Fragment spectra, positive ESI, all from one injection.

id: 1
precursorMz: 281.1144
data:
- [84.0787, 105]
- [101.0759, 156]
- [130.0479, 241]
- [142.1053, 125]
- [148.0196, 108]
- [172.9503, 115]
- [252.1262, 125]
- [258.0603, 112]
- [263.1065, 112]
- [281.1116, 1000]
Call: Not annotated. Eluted at 52 s.

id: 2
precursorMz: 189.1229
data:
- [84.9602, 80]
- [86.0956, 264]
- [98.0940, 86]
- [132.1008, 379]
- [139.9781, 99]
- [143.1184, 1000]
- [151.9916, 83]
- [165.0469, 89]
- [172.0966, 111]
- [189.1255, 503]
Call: Losses from the precursor: NH3 to 172.0966, CH2O2 to 143.1184. Low-mass fragments fit 172.0966 C8H14NO3+, 143.1184 C7H15N2O+. Eluted at 53 s.

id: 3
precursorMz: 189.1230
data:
- [75.0525, 93]
- [86.0961, 246, "C5H12N+"]
- [96.0873, 100]
- [126.0428, 97]
- [132.1019, 819, "C6H14NO2+ (loss of C2H3NO)"]
- [143.1196, 1000]
- [144.0407, 156]
- [144.1263, 118]
- [156.9905, 97]
- [189.1246, 333, "C8H17N2O3+ (precursor)"]
Call: C8H17N2O3+; most likely C8H16N2O3 as [M+H]+. No structure assigned. A better scan would help confirm this. (p = 0.93). Eluted at 54 s.
Chance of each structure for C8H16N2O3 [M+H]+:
- Gly-Leu, CC(C)CC(NC(=O)CN)C(=O)O: 30%
- Gly-Ile, CCC(C)C(NC(=O)CN)C(=O)O: 5%
- not listed: 65%

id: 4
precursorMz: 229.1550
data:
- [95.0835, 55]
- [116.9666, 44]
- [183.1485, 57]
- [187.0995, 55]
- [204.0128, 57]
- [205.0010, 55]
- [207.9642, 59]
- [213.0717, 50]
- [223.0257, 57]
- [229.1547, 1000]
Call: Composition C11H21N2O3+; not identified further. A better scan would help confirm this. Eluted at 63 s.

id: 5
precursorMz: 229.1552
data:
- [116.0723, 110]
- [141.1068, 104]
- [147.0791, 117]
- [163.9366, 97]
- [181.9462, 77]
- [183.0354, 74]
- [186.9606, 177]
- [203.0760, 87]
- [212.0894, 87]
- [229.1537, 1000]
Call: Best ion formula, uncertain: C11H21N2O3+. A better scan would help confirm this. Eluted at 64 s.

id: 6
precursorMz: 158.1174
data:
- [83.0468, 19]
- [86.0612, 27]
- [87.0673, 39]
- [88.0740, 16]
- [98.0963, 120, "C6H12N+ (loss of C2H4O2)"]
- [112.0740, 21]
- [122.0974, 14]
- [140.1068, 114, "C8H14NO+ (loss of H2O)"]
- [143.0623, 12]
- [158.1174, 1000, "C8H16NO2+ (precursor)"]
Call: C8H16NO2+; most likely C8H15NO2 as [M+H]+. No structure assigned. (p = 0.84). Eluted at 76 s.

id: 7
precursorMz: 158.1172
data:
- [83.0476, 25]
- [86.0605, 56, "C4H8NO+ (loss of C4H8O)"]
- [87.0679, 56]
- [88.0741, 33]
- [98.0964, 137, "C6H12N+ (loss of C2H4O2)"]
- [117.9547, 7]
- [140.1069, 100, "C8H14NO+ (loss of H2O)"]
- [141.0926, 7]
- [141.1116, 9]
- [158.1172, 1000, "C8H16NO2+ (precursor)"]
Call: C8H16NO2+; most likely C8H15NO2 as [M+H]+. No structure assigned. (p = 0.85). Eluted at 81 s.

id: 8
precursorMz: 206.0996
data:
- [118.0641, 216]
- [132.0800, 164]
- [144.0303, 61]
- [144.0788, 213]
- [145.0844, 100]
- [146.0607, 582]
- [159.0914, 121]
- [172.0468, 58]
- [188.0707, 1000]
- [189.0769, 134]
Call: Low-mass fragments fit 132.0800 C9H10N+. Eluted at 86 s.

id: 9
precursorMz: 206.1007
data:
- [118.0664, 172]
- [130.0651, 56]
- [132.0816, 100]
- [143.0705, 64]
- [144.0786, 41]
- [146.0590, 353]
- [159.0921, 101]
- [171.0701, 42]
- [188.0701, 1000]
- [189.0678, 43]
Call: Low-mass fragments fit 143.0705 C7H11O3+, 130.0651 C9H8N+. Eluted at 87 s.

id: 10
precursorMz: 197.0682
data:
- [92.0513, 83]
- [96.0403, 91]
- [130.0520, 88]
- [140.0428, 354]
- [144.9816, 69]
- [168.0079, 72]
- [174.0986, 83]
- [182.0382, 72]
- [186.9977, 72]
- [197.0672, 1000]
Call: Best ion formula, uncertain: C10H10N2NaO+. This ion alone may not settle the call. Eluted at 89 s.

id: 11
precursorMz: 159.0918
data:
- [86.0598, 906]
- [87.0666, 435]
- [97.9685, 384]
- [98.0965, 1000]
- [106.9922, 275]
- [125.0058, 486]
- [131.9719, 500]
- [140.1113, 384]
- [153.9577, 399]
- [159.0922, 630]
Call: Composition C10H11N2+; not identified further. A better scan would help confirm this. Eluted at 91 s.

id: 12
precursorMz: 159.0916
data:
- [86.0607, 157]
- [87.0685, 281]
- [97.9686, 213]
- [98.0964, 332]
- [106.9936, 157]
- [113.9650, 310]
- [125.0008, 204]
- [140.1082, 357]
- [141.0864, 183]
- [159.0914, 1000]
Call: Best ion formula, uncertain: C10H11N2+. Eluted at 94 s.

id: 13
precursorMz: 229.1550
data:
- [86.0965, 671, "C5H12N+"]
- [116.0711, 590, "C5H10NO2+"]
- [117.0744, 51]
- [176.1240, 59]
- [192.1412, 64]
- [204.9700, 100]
- [205.0525, 58]
- [210.0774, 56]
- [217.0611, 54]
- [229.1537, 1000, "C11H21N2O3+ (precursor)"]
Call: C11H21N2O3+; most likely C11H20N2O3 as [M+H]+. No structure assigned. A better scan would help confirm this. (p = 0.91). Eluted at 102 s.
Chance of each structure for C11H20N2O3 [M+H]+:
- H-Ile-Pro-OH, CCC(C)C(N)C(=O)N1CCCC1C(=O)O: 15%
- Leucylproline, CC(C)CC(N)C(=O)N1CCCC1C(=O)O: 10%
- not listed: 75%

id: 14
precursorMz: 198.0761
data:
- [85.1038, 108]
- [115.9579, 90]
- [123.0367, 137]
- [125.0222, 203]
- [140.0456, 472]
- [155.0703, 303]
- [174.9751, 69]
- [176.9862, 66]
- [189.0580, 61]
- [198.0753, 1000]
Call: Composition C9H12NO4+; not identified further. Eluted at 102 s.

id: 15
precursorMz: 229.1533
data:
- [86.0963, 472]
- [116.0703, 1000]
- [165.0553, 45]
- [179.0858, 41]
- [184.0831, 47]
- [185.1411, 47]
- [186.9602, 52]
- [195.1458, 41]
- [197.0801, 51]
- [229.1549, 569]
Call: Low-mass fragments fit 116.0703 C5H10NO2+, 86.0963 C5H12N+. Often a marker: 86.0963 (leucine or isoleucine immonium); isomers are possible. Eluted at 103 s.

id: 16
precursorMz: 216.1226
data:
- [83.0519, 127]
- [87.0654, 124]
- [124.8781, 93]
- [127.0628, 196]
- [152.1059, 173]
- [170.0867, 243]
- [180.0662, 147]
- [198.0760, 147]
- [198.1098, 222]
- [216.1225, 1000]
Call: Best ion formula, uncertain: C10H18NO4+. Eluted at 103 s.

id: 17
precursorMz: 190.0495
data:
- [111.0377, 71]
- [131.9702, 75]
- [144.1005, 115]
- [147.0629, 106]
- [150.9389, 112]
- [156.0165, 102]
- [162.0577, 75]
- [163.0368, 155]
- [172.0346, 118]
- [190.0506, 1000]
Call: Composition C10H8NO3+; not identified further. A better scan would help confirm this. Eluted at 103 s.

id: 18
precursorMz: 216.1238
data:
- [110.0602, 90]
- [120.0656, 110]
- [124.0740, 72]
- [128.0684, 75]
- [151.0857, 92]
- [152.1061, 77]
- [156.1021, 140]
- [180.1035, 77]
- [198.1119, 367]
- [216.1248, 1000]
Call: Losses from the precursor: 2 H2O to 180.1035, C2H4O2 to 156.1021. Tentative formulas, best first: C10H18NO4+ (46% of fragment height). The first would be C10H17NO4 as [M+H]+. Under C10H18NO4+: fragment formulas: 198.1119 C10H16NO3+, 156.1021 C8H14NO2+, 152.1061 C9H14NO+, 120.0656 C4H10NO3+, 110.0602 C6H8NO+. Eluted at 104 s.

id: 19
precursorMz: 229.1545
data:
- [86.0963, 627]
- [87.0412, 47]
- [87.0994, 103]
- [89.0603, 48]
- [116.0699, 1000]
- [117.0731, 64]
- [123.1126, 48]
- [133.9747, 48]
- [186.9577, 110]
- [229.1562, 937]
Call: Low-mass fragments fit 116.0699 C5H10NO2+, 86.0963 C5H12N+. Often a marker: 86.0963 (leucine or isoleucine immonium); isomers are possible. Tentative formulas, best first: C11H21N2O3+ (35% of fragment height). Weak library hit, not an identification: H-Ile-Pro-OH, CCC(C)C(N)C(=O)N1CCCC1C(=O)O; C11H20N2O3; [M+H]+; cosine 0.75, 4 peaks. Eluted at 105 s.

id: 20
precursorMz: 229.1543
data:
- [83.0499, 48, "C5H7O+"]
- [86.0966, 569, "C5H12N+"]
- [116.0706, 1000, "C5H10NO2+"]
- [117.0703, 59, "C9H9+"]
- [185.1615, 64]
- [186.1148, 49]
- [204.9638, 51]
- [209.7691, 64]
- [210.0670, 71]
- [229.1555, 983, "C11H21N2O3+ (precursor)"]
Call: C11H21N2O3+; most likely C11H20N2O3 as [M+H]+. No structure assigned. A better scan would help confirm this. (p = 0.93). Eluted at 106 s.
Chance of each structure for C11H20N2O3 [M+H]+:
- H-Ile-Pro-OH, CCC(C)C(N)C(=O)N1CCCC1C(=O)O: 9%
- Leucylproline, CC(C)CC(N)C(=O)N1CCCC1C(=O)O: 7%
- not listed: 84%

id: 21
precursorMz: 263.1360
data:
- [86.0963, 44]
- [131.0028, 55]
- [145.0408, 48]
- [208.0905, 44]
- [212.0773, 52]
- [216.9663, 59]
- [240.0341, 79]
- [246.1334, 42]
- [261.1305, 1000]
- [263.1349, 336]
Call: Best ion formula, uncertain: C12H20N2NaO3+. This ion alone may not settle the call. Eluted at 109 s.

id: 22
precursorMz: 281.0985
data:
- [84.0445, 95, "C4H6NO+"]
- [120.0685, 124, "C7H8N2+•"]
- [136.0621, 1000, "C5H6N5+"]
- [137.0661, 147]
- [162.0426, 855, "C8H6N2O2+•"]
- [166.0865, 83]
- [167.0876, 106]
- [214.9971, 95]
- [264.0899, 86]
- [281.1003, 352, "C10H13N6O4+ (precursor)"]
Call: Best ion formula, uncertain: C10H13N6O4+. (p = 0.58). Eluted at 110 s.
Chance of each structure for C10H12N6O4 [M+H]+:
- 3-hydroxy-2-(7H-purin-6-ylcarbamoylamino)butanoic acid, CC(O)C(NC(=O)Nc1ncnc2nc[nH]c12)C(=O)O: 19%
- not listed: 81%

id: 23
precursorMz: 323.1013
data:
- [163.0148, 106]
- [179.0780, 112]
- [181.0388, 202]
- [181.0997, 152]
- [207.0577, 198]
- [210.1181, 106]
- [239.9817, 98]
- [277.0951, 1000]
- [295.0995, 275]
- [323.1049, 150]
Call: Best ion formula, uncertain: C18H15N2O4+. A better scan would help confirm this. Eluted at 110 s.

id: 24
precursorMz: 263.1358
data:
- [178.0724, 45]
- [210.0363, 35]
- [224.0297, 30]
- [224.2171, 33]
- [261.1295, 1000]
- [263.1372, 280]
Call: Best ion formula, uncertain: C12H20N2NaO3+. This ion alone may not settle the call. Eluted at 110 s.

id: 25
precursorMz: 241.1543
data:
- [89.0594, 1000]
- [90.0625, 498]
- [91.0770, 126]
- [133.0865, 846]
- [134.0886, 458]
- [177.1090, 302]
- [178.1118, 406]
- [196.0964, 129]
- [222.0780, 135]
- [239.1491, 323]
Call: Best ion formula, uncertain: C12H21N2O3+. A better scan would help confirm this. Eluted at 112 s.

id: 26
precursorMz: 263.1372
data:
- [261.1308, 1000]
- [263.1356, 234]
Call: Best ion formula, uncertain: C12H20N2NaO3+. This ion alone may not settle the call. Eluted at 112 s.

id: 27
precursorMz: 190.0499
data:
- [116.0771, 33]
- [121.9595, 36]
- [139.9818, 32]
- [143.1669, 38]
- [144.0443, 126, "C9H6NO+ (loss of CH2O2)"]
- [145.0494, 52]
- [162.0559, 661, "C9H8NO2+ (loss of CO)"]
- [163.0569, 66]
- [163.0784, 32]
- [190.0498, 1000, "C10H8NO3+ (precursor)"]
Call: Tentatively Kynurenic acid, O=C(O)c1cc(=O)c2ccccc2[nH]1 (C10H7NO3, [M+H]+). A better scan would help confirm this. (p = 0.60). Eluted at 114 s.
Chance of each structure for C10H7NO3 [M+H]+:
- Kynurenic acid, O=C(O)c1cc(=O)c2ccccc2[nH]1: 60%
- 8-hydroxy-2-quinolinecarboxylic acid, O=C(O)c1ccc2cccc(O)c2n1: 4%
- not listed: 36%

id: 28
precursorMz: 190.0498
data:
- [113.9690, 34]
- [133.0586, 29]
- [144.0431, 188]
- [144.9798, 46]
- [149.0605, 24]
- [161.0119, 25]
- [162.0549, 650, "C9H8NO2+ (loss of CO)"]
- [163.0555, 40]
- [172.0403, 36]
- [190.0495, 1000, "C10H8NO3+ (precursor)"]
Call: Tentatively Kynurenic acid, O=C(O)c1cc(=O)c2ccccc2[nH]1 (C10H7NO3, [M+H]+). A better scan would help confirm this. (p = 0.54). Eluted at 115 s.
Chance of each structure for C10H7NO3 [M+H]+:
- Kynurenic acid, O=C(O)c1cc(=O)c2ccccc2[nH]1: 54%
- 8-hydroxy-2-quinolinecarboxylic acid, O=C(O)c1ccc2cccc(O)c2n1: 10%
- not listed: 36%

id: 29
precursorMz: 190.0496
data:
- [84.9599, 30]
- [105.0346, 27]
- [111.0805, 30]
- [116.0442, 40]
- [139.9805, 42]
- [144.0430, 116]
- [162.0558, 632, "C9H8NO2+ (loss of CO)"]
- [171.0470, 28]
- [179.0714, 35]
- [190.0492, 1000, "C10H8NO3+ (precursor)"]
Call: C10H8NO3+; most likely C10H7NO3 as [M+H]+. No structure assigned. A better scan would help confirm this. (p = 0.93). Eluted at 116 s.
Chance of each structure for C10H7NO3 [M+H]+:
- Kynurenic acid, O=C(O)c1cc(=O)c2ccccc2[nH]1: 45%
- 8-hydroxy-2-quinolinecarboxylic acid, O=C(O)c1ccc2cccc(O)c2n1: 6%
- not listed: 49%

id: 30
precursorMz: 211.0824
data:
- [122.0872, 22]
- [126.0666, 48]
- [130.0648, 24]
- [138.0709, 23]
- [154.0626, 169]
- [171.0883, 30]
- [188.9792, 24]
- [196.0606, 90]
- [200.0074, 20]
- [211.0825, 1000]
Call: Composition C8H11N4O3+; not identified further. Eluted at 118 s.

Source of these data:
Organism: Homo sapiens
Mass spectrometer: maXis
Study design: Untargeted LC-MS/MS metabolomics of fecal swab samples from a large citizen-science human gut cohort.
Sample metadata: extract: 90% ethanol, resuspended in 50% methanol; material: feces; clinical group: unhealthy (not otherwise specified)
Title: AmericanGut3K dataset
